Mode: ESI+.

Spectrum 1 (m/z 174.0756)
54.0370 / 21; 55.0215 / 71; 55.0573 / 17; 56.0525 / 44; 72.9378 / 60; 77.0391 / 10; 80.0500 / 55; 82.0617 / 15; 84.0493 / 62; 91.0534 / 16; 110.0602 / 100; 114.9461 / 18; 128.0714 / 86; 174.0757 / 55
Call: Mass differences fit CH2O2 to 128.0714, CH2O2 + H2O to 110.0602. Small ions: 128.0714 C6H10NO2+, 80.0500 C5H6N+. Retention 4.0 min.

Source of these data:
Source given for the study: vinegar
Mass spectrometer: Agilent 5977B,  TripleTOF5600
Material: commercial vinegar
Title: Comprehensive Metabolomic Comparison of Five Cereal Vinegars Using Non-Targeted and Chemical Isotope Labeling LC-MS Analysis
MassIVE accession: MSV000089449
